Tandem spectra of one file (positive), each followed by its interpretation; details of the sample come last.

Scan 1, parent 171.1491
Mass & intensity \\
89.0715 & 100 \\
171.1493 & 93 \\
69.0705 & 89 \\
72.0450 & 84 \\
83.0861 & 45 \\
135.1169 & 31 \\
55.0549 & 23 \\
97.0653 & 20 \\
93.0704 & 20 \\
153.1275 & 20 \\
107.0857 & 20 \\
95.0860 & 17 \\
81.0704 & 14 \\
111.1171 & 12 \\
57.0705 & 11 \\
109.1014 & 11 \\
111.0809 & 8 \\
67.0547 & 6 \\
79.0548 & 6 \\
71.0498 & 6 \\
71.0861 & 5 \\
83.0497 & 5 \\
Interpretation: Tentatively 3-Cyclohexyl-1,1-dimethylurea, CN(C)C(=O)NC1CCCCC1 or a related isomer (C9H18N2O, [M+H]+). Retention 699 s.
Fragment ions: 55.0549 C4H7+ | 57.0705 C4H9+ | 67.0547 C5H7+ | 69.0705 C5H9+ | 71.0498 C4H7O+ | 71.0861 C5H11+ | 72.0450 C3H6NO+ | 79.0548 C6H7+ | 81.0704 C6H9+ | 83.0497 C5H7O+ | 83.0861 C6H11+ | 89.0715 C3H9N2O+ | 93.0704 C7H9+ | 95.0860 C7H11+ | 97.0653 C6H9O+ | 107.0857 C8H11+ | 109.1014 C8H13+ | 111.0809 C7H11O+ | 111.1171 C8H15+ | 171.1493 C9H19N2O+ (precursor)
Chance of each structure for C9H18N2O [M+H]+: 0.29 3-Cyclohexyl-1,1-dimethylurea, CN(C)C(=O)NC1CCCCC1 | 0.71 not listed

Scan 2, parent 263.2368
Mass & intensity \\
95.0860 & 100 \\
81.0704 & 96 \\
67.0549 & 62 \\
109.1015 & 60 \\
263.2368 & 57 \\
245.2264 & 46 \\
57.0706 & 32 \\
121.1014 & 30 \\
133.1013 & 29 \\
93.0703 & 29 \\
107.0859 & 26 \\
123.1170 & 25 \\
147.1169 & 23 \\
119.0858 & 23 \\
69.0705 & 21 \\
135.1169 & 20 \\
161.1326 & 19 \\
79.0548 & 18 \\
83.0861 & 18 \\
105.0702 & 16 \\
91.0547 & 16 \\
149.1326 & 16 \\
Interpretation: Composition C18H31O+; not identified further. Retention 727 s.
Fragment ions: 57.0706 C4H9+ | 67.0549 C5H7+ | 69.0705 C5H9+ | 79.0548 C6H7+ | 81.0704 C6H9+ | 83.0861 C6H11+ | 91.0547 C7H7+ | 93.0703 C7H9+ | 95.0860 C7H11+ | 105.0702 C8H9+ | 107.0859 C8H11+ | 109.1015 C8H13+ | 119.0858 C9H11+ | 121.1014 C9H13+ | 123.1170 C9H15+ | 133.1013 C10H13+ | 135.1169 C10H15+ | 147.1169 C11H15+ | 149.1326 C11H17+ | 161.1326 C12H17+ | 245.2264 C18H29+ | 263.2368 C18H31O+ (precursor)

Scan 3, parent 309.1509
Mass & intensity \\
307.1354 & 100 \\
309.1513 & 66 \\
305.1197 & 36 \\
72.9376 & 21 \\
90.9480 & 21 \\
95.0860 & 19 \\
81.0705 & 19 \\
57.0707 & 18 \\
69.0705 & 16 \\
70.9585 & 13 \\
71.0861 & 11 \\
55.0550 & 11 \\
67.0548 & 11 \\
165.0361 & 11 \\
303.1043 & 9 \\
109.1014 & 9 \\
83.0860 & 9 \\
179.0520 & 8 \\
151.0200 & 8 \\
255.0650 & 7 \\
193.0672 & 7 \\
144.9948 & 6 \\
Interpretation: Low-mass fragments fit 109.1014 C8H13+, 95.0860 C7H11+, 83.0860 C6H11+, 81.0705 C6H9+, 71.0861 C5H11+, 69.0705 C5H9+, 67.0548 C5H7+. Formula: undetermined. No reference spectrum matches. Retention 749 s.

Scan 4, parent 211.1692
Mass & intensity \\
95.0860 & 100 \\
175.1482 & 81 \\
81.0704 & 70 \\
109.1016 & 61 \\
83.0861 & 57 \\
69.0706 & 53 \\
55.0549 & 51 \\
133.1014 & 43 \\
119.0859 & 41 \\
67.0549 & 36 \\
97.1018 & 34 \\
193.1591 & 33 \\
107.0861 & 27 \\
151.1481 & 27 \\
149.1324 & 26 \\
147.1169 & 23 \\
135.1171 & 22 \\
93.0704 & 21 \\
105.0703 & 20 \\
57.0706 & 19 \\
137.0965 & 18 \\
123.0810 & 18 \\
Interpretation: Likely the lipid FA 13:1;O (C13H24O3, [M+H-H2O]+). Retention 728 s.
Fragment ions: 55.0549 C4H7+ | 57.0706 C4H9+ | 67.0549 C5H7+ | 69.0706 C5H9+ | 81.0704 C6H9+ | 83.0861 C6H11+ | 93.0704 C7H9+ | 95.0860 C7H11+ | 97.1018 C7H13+ | 105.0703 C8H9+ | 107.0861 C8H11+ | 109.1016 C8H13+ | 123.0810 C8H11O+ | 133.1014 C10H13+ | 135.1171 C10H15+ | 137.0965 C9H13O+ | 147.1169 C11H15+ | 149.1324 C11H17+ | 151.1481 C11H19+ | 175.1482 C13H19+ | 193.1591 C13H21O+

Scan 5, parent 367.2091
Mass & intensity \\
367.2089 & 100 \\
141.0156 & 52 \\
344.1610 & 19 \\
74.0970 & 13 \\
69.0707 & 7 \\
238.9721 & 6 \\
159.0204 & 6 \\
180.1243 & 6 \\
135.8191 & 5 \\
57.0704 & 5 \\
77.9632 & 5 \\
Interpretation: Low-mass fragments fit 74.0970 C4H12N+, 57.0704 C4H9+. Formula: undetermined. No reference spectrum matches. Retention 701 s.

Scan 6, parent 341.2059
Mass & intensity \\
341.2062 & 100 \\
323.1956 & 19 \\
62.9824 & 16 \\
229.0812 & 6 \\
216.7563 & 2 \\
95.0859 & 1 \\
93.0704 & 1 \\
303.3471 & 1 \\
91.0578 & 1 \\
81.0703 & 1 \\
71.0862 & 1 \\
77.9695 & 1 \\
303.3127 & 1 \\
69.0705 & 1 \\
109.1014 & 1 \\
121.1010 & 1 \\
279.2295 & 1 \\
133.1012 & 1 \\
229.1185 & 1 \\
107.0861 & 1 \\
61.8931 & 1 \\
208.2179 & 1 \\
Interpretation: Mass differences fit H2O to 323.1956. Low-mass fragments fit 95.0859 C7H11+, 93.0704 C7H9+, 81.0703 C6H9+. Formula: undetermined. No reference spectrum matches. Retention 698 s.

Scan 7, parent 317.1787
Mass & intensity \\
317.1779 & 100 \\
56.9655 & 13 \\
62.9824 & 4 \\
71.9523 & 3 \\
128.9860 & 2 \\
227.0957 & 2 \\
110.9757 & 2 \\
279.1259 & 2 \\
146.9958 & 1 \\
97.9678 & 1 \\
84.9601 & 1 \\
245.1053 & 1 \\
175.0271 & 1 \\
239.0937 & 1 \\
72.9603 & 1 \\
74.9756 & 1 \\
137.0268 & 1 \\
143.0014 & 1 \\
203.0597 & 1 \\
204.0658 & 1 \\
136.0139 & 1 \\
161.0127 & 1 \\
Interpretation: Likely calcium adduct ion: CaC18H29O2+. Retention 738 s.

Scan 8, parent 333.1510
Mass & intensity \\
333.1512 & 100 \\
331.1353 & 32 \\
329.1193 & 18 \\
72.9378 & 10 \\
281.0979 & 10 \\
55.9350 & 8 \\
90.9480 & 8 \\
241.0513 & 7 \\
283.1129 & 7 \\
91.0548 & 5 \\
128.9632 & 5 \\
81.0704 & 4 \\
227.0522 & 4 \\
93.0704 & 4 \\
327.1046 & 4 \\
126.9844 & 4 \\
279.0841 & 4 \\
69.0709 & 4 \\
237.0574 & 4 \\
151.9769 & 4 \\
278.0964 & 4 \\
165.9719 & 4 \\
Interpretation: Low-mass fragments fit 93.0704 C7H9+, 91.0548 C7H7+, 81.0704 C6H9+. Formula: undetermined. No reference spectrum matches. Retention 741 s.

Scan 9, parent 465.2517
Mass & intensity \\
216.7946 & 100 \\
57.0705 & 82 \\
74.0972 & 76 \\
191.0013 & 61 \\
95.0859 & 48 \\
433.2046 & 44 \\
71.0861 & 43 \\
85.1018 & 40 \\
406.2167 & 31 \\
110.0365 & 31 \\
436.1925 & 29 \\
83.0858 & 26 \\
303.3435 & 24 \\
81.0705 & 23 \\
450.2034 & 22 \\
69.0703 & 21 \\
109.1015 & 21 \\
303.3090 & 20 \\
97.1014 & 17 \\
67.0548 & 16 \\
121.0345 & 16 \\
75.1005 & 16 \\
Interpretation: Low-mass fragments fit 109.1015 C8H13+, 97.1014 C7H13+, 95.0859 C7H11+, 85.1018 C6H13+, 83.0858 C6H11+, 81.0705 C6H9+, 71.0861 C5H11+, 69.0703 C5H9+, 67.0548 C5H7+, 57.0705 C4H9+. Formula: undetermined. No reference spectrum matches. Retention 763 s.

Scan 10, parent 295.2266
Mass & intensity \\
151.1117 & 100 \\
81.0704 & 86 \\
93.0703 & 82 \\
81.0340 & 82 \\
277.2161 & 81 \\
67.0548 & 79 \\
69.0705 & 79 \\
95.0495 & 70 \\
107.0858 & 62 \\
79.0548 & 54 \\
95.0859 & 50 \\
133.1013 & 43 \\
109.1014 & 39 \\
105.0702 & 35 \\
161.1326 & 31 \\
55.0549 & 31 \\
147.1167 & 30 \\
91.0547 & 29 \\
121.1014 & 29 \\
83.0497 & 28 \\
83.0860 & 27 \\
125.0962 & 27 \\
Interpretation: Tentatively the lipid FA 18:3;O (C18H30O3, [M+H]+). Retention 711 s.
Fragment ions: 55.0549 C4H7+ | 67.0548 C5H7+ | 69.0705 C5H9+ | 79.0548 C6H7+ | 81.0340 C5H5O+ | 81.0704 C6H9+ | 83.0497 C5H7O+ | 83.0860 C6H11+ | 91.0547 C7H7+ | 93.0703 C7H9+ | 95.0495 C6H7O+ | 95.0859 C7H11+ | 105.0702 C8H9+ | 107.0858 C8H11+ | 109.1014 C8H13+ | 121.1014 C9H13+ | 125.0962 C8H13O+ | 133.1013 C10H13+ | 147.1167 C11H15+ | 151.1117 C10H15O+ | 161.1326 C12H17+ | 277.2161 C18H29O2+

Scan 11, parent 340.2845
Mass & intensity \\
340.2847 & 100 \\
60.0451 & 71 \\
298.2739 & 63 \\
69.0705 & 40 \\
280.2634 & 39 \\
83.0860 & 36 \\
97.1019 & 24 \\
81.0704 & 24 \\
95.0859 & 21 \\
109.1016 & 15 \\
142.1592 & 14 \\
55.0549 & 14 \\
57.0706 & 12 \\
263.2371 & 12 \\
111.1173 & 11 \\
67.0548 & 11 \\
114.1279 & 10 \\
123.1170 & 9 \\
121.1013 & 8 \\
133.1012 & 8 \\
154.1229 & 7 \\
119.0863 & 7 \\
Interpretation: Ion C20H38NO3+, likely [M+H]+ of C20H37NO3; structure open. Class: Fatty Acyls. Retention 732 s.
Fragment ions: 55.0549 C4H7+ | 57.0706 C4H9+ | 60.0451 C2H6NO+ | 67.0548 C5H7+ | 69.0705 C5H9+ | 81.0704 C6H9+ | 83.0860 C6H11+ | 95.0859 C7H11+ | 97.1019 C7H13+ | 109.1016 C8H13+ | 111.1173 C8H15+ | 114.1279 C7H16N+ | 119.0863 C9H11+ | 121.1013 C9H13+ | 123.1170 C9H15+ | 133.1012 C10H13+ | 142.1592 C9H20N+ | 154.1229 C9H16NO+ | 263.2371 C18H31O+ | 280.2634 C18H34NO+ | 298.2739 C18H36NO2+ | 340.2847 C20H38NO3+ (precursor)

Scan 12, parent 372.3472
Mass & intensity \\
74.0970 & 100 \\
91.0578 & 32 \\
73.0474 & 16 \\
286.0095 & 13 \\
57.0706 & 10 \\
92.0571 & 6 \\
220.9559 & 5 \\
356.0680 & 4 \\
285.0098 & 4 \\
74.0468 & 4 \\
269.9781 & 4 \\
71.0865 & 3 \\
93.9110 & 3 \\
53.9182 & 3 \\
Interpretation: Best ion formula, uncertain: C22H46NO3+. Retention 736 s.
Fragment ions: 57.0706 C4H9+ | 74.0970 C4H12N+

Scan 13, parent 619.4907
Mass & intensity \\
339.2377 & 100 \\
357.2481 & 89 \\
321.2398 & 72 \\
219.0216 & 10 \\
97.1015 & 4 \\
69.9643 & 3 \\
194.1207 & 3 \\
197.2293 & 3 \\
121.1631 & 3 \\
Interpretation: Composition C36H68NaO6+; not identified further. This ion alone may not settle the call. Much of the strong signal is not assigned to this ion. Retention 727 s.

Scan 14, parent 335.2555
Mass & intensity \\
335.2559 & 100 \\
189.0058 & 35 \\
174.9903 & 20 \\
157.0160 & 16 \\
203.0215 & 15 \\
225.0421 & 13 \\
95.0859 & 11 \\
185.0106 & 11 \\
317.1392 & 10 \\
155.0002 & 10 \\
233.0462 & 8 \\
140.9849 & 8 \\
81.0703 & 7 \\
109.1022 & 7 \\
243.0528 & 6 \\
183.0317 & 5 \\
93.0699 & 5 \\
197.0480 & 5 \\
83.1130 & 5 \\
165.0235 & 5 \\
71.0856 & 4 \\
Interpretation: Composition C19H36NaO3+; not identified further. This ion alone may not settle the call. Retention 740 s.

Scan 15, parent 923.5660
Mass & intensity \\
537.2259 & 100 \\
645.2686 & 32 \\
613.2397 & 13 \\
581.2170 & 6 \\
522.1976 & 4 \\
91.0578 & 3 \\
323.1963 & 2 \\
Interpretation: Ion C56H76N4NaO6+, likely [M+Na]+ of C56H76N4O6; structure open. This ion alone may not settle the call. Retention 739 s.
Fragment ions: 537.2259 C32H34NaO6+ | 581.2170 C34H30N4NaO4+ | 645.2686 C36H38N4NaO6+

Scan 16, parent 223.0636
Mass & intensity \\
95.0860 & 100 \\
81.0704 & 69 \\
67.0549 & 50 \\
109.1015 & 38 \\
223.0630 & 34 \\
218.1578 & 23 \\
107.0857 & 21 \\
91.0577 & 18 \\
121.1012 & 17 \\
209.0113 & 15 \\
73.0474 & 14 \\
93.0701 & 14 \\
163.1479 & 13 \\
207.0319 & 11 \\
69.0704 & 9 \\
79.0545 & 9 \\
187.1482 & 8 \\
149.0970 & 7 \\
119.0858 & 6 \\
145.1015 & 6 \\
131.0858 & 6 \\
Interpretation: Low-mass fragments fit 131.0858 C10H11+, 119.0858 C9H11+, 107.0857 C8H11+, 95.0860 C7H11+, 93.0701 C7H9+, 81.0704 C6H9+, 79.0545 C6H7+, 69.0704 C5H9+, 67.0549 C5H7+. Formula: undetermined. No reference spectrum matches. Retention 742 s.

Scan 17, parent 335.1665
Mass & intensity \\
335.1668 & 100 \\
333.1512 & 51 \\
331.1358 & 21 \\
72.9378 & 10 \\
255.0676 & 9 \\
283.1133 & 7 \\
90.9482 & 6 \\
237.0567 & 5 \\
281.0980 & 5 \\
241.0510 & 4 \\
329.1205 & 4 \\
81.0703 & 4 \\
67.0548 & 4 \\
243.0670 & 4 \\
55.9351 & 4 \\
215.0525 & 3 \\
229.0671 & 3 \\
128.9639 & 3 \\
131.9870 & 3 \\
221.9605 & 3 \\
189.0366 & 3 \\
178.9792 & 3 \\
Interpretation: Likely iron adduct ion: FeC18H31O2+. Retention 755 s.

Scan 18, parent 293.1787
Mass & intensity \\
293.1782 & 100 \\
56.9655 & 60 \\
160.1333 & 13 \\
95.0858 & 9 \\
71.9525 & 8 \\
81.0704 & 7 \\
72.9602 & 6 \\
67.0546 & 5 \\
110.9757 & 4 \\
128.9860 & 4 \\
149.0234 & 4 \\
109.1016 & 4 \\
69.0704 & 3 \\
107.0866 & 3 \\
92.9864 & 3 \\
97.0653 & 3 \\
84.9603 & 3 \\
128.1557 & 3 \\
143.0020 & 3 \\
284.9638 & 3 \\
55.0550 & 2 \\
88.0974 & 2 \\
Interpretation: Likely inorganic or metal-containing ion. Retention 749 s.

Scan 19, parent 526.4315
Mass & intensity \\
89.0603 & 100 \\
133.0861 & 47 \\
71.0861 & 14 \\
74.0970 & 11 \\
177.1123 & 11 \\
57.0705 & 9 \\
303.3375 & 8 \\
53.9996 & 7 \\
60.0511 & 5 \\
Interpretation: Tentatively CCCCCCCCCCCCCOCCOCCOCCOCCOCCOCCOCCO or a related isomer (C27H56O8, [M+NH4]+). Retention 738 s.
Fragment ions: 57.0705 C4H9+ | 71.0861 C5H11+
Chance of each structure for C27H56O8 [M+NH4]+: 0.68 CCCCCCCCCCCCCOCCOCCOCCOCCOCCOCCOCCO | 0.04 CC(C)CCCCCCCCCCOCCOCCOCCOCCOCCOCCOCCO | 0.28 not listed

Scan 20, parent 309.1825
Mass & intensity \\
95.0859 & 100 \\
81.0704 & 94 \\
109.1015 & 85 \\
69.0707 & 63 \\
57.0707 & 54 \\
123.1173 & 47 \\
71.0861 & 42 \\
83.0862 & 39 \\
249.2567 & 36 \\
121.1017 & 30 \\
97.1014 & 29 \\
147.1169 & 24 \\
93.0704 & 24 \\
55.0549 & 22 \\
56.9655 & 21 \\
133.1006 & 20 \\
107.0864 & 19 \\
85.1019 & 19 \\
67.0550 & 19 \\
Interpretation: Formula candidates: C14H30O5P+ (63% of fragment height); C19H26NaO2+ (63% of fragment height). The first would be C14H29O5P as [M+H]+. Assuming C14H30O5P+: fragment formulas: 147.1169 C11H15+, 133.1006 C10H13+, 123.1173 C9H15+, 121.1017 C9H13+, 109.1015 C8H13+, 107.0864 C8H11+, 97.1014 C7H13+, 95.0859 C7H11+, 93.0704 C7H9+, 85.1019 C6H13+, 83.0862 C6H11+, 81.0704 C6H9+, 71.0861 C5H11+, 69.0707 C5H9+, 67.0550 C5H7+, 57.0707 C4H9+, 55.0549 C4H7+. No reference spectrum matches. Retention 702 s.

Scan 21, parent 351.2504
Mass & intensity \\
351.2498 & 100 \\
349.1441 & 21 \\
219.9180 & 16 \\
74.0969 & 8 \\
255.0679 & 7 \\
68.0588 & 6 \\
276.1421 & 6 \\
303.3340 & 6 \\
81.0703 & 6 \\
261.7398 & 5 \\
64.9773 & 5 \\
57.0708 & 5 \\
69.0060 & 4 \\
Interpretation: Best ion formula, uncertain: C19H36NaO4+. This ion alone may not settle the call. Retention 715 s.

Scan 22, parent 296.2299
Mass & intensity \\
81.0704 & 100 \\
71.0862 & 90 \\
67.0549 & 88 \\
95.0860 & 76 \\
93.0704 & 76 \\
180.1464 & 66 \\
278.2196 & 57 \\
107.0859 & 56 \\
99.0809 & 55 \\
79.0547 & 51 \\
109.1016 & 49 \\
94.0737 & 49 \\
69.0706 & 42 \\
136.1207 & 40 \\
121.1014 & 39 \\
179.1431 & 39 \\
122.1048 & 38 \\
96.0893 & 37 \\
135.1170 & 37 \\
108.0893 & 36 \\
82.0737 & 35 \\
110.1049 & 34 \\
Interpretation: Tentatively the lipid FA 18:3;O (C18H30O3, [M+H]+). What was isolated is the M+1 isotope of that ion. Retention 704 s.

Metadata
Organism: Leptolyngbya boryana PCC 6306
Mass spectrometer: Q Exactive HF
Setting: shaking flask culture
Material: culture supernatant
Extract: solid phase extraction
Study: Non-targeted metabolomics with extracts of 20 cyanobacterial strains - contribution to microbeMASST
